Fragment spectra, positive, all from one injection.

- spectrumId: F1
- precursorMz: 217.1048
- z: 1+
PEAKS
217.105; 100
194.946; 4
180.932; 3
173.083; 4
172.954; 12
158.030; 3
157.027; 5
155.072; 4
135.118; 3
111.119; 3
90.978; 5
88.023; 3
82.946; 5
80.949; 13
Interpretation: Likely inorganic or metal-containing ion. Retention time: 273 s.

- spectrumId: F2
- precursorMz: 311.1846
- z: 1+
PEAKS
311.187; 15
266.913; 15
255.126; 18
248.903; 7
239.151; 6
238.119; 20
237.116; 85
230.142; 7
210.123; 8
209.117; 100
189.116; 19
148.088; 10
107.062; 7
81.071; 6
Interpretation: Ion formula probably C17H27O5+. Retention time: 277 s.

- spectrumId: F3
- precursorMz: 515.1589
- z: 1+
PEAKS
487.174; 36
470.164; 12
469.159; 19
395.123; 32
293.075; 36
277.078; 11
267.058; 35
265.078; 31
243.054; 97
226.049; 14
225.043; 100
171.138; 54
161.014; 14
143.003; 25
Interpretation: Likely metal adduct ion. Retention time: 278 s.

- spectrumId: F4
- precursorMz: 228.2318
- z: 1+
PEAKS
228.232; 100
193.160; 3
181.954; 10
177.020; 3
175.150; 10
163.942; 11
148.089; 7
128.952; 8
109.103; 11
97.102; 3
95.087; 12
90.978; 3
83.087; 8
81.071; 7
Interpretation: Composition C14H30NO+; not identified further. This scan alone may not settle the call. Retention time: 278 s.

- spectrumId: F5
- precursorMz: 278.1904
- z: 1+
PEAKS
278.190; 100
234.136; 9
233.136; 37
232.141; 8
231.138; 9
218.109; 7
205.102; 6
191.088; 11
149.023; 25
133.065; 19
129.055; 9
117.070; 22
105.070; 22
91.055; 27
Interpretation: Composition C20H24N+; not identified further. This scan alone may not settle the call. Retention time: 278 s.

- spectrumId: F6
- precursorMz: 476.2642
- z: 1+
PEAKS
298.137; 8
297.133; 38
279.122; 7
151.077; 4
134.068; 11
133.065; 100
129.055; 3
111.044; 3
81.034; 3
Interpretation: Ion formula probably C26H38NO7+. Retention time: 279 s.
Fragment ions: 297.133 = C15H21O6+; 133.065 = C9H9O+

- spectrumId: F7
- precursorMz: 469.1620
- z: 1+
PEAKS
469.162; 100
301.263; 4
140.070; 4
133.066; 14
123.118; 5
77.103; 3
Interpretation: Ion formula probably C24H30KO7+. This ion alone may not settle the call. Retention time: 279 s.

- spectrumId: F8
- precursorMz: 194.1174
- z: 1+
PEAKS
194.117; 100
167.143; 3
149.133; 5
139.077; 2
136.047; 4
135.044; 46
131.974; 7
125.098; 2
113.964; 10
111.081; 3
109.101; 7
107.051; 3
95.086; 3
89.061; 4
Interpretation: Composition C11H16NO2+; not identified further. This scan alone may not settle the call. Retention time: 280 s.
Fragment ions: 194.117 = C11H16NO2+ precursor; 135.044 = C8H7O2+ loss of C3H9N; 111.081 = C7H11O+ loss of C4H5NO; 109.101 = C8H13+ loss of C3H3NO2; 95.086 = C7H11+ loss of C4H5NO2

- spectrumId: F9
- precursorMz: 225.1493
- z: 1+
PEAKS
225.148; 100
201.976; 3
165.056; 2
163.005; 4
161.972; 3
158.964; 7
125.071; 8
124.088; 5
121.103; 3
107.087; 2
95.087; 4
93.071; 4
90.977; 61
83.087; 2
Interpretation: Ion formula probably C13H21O3+. The call may need more than this one scan. Retention time: 280 s.

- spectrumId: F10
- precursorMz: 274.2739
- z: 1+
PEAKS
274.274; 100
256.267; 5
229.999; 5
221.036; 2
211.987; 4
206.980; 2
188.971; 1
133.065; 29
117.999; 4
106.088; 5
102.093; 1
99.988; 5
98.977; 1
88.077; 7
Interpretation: Composition C16H36NO2+; not identified further. Retention time: 281 s.

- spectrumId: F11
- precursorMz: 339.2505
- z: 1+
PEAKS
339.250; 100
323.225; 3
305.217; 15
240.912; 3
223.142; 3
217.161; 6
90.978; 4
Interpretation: Ion formula probably C18H36NaO4+. This scan alone may not settle the call. Retention time: 282 s.

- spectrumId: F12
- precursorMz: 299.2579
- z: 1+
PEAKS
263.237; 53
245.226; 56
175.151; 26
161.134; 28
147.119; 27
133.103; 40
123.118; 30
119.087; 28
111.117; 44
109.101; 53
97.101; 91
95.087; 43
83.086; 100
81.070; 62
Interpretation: Likely formula C18H34O3 ([M+H]+, ion C18H35O3+). Retention time: 284 s.
Ranked candidates for C18H34O3 [M+H]+: FA 18:1+1O, CCCCCCCCC1OC1CCCCCCCC(=O)O (0.31); 10-Oxooctadecanoic acid, CCCCCCCCC(=O)CCCCCCCCC(=O)O (0.05); 12-Oxooctadecanoic acid, CCCCCCC(=O)CCCCCCCCCCC(=O)O (0.04); something else (0.60)
Fragment ions: 263.237 = C18H31O+ loss of 2 H2O; 123.118 = C9H15+; 111.117 = C8H15+; 109.101 = C8H13+; 97.101 = C7H13+; 83.086 = C6H11+; 81.070 = C6H9+

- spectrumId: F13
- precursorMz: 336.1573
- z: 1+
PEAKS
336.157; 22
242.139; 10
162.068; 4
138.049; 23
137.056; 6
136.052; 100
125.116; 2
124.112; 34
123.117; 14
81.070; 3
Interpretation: Formula candidates: C14H27NO6P+ (73% of fragment height). The first would be C14H26NO6P as [M+H]+. If C14H27NO6P+: fragments: 124.112 C8H14N+, 123.117 C9H15+. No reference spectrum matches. Retention time: 285 s.

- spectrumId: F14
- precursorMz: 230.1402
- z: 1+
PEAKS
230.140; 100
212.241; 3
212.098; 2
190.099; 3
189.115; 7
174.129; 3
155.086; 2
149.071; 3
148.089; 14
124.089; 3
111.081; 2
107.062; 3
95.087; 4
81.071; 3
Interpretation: Composition C12H16N5+; not identified further. This scan alone may not settle the call. Retention time: 285 s.

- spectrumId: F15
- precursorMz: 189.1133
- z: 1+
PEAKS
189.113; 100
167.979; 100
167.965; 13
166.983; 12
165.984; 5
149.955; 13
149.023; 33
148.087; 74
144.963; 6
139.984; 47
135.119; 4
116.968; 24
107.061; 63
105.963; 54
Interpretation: Ion formula probably C10H13N4+. May be an in-source fragment. Some main peaks are unassigned, so the spectrum may be mixed. Retention time: 286 s.

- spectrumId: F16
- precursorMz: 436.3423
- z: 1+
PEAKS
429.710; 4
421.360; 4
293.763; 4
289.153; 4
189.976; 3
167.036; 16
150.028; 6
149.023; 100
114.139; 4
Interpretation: Composition C26H46NO4+; not identified further. Class: Benzene and substituted derivatives. This scan alone may not settle the call. Retention time: 287 s.
Ranked candidates for C26H42O4 [M+NH4]+: Dinonyl phthalate, CCCCCCCCCOC(=O)c1ccccc1C(=O)OCCCCCCCCC (0.24); 2-octadecoxycarbonylbenzoic acid, CCCCCCCCCCCCCCCCCCOC(=O)c1ccccc1C(=O)O (0.06); Octyl decyl phthalate, CCCCCCCCCCOC(=O)c1ccccc1C(=O)OCCCCCCCC (0.05); bis(2-ethylheptyl) benzene-1,2-dicarboxylate, CCCCCC(CC)COC(=O)c1ccccc1C(=O)OCC(CC)CCCCC (0.04); 2-octadecan-5-yloxycarbonylbenzoic acid, CCCCCCCCCCCCCC(CCCC)OC(=O)c1ccccc1C(=O)O (0.03); something else (0.58)
Fragment ions: 149.023 = C8H5O3+

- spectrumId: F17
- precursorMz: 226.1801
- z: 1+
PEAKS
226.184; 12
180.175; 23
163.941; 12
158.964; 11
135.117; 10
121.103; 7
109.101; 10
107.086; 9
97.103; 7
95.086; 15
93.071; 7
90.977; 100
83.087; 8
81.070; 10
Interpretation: Ion formula probably C13H24NO2+. The call may need more than this one scan. Some main peaks are unassigned, so the spectrum may be mixed. Retention time: 287 s.

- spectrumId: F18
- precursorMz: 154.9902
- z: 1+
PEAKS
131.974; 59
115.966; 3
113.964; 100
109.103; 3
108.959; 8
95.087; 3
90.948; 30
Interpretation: Likely inorganic or metal-containing ion. Retention time: 288 s.

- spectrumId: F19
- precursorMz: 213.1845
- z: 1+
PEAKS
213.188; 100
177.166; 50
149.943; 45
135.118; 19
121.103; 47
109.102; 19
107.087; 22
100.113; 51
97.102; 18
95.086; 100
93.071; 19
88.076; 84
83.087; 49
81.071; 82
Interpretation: Low-mass fragments fit 109.102 C8H13+, 95.086 C7H11+, 81.071 C6H9+. Formula: undetermined. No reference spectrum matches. Retention time: 291 s.

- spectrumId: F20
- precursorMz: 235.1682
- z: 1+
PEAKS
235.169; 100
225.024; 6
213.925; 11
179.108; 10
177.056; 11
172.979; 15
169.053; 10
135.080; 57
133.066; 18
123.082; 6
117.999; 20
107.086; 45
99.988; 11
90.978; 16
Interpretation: Low-mass fragments fit 107.086 C8H11+. Formula: undetermined. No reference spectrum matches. Retention time: 291 s.

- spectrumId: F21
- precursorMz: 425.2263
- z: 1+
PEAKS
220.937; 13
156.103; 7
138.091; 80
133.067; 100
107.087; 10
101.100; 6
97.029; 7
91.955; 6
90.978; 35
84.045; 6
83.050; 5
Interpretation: Low-mass fragments fit 156.103 C8H14NO2+, 97.029 C5H5O2+, 83.050 C5H7O+. Formula: undetermined. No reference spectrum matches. Retention time: 292 s.

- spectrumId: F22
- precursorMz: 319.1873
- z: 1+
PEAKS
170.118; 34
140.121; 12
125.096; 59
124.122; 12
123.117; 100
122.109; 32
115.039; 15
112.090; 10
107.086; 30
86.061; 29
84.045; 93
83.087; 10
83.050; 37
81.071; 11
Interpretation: Likely formula C14H23NO6 ([M+NH4]+, ion C14H27N2O6+). This ion alone may not settle the call. Retention time: 296 s.
Fragment ions: 170.118 = C9H16NO2+; 125.096 = C8H13O+; 123.117 = C9H15+; 115.039 = C5H7O3+; 107.086 = C8H11+; 84.045 = C4H6NO+; 83.050 = C5H7O+

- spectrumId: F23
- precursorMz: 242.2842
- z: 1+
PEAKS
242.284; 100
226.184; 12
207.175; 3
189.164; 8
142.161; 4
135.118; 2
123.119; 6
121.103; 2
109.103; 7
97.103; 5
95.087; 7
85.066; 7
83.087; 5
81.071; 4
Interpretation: Ion formula probably C16H36N+. Retention time: 297 s.

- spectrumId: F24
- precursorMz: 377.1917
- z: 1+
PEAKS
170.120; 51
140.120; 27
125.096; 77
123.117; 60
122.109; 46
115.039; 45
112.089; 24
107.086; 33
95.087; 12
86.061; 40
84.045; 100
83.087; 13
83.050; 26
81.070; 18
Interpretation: Ion formula probably C16H29N2O8+. The call may need more than this one scan. Retention time: 298 s.
Fragment ions: 125.096 = C8H13O+; 123.117 = C9H15+; 115.039 = C5H7O3+; 107.086 = C8H11+; 86.061 = C4H8NO+; 84.045 = C4H6NO+; 83.050 = C5H7O+; 81.070 = C6H9+

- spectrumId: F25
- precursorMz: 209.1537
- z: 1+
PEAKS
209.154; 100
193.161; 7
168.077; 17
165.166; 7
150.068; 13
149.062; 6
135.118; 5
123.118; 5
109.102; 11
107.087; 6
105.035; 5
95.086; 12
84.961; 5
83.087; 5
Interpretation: Composition C13H21O2+; not identified further. Retention time: 300 s.

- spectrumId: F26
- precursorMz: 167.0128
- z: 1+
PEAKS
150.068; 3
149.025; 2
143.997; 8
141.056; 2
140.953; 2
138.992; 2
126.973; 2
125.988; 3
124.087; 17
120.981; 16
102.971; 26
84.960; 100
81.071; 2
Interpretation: Reads as calcium adduct ion (CaC5H7N2O2+). Retention time: 300 s.

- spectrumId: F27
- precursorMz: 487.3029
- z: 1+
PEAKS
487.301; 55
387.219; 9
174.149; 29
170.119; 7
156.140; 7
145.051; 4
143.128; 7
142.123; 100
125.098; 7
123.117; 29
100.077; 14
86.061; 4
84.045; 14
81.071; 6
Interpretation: Low-mass fragments fit 123.117 C9H15+, 84.045 C4H6NO+. Formula: undetermined. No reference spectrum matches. Retention time: 300 s.

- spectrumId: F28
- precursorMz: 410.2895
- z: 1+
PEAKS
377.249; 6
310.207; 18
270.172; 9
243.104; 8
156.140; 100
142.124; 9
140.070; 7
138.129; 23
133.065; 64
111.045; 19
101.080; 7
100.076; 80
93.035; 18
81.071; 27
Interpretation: Low-mass fragments fit 142.124 C8H16NO+, 100.076 C5H10NO+. Formula: undetermined. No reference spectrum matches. Retention time: 301 s.

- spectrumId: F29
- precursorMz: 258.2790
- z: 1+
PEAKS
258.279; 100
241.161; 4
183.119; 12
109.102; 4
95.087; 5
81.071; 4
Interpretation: Ion formula probably C16H36NO+. Retention time: 301 s.

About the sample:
Organism or sample type: Homo sapiens
MS platform: Q Exactive
Preparation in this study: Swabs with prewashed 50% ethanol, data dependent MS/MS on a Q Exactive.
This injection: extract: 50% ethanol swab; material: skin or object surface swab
Data set: MS Group 4 Person 4.1 through 4.4
Repository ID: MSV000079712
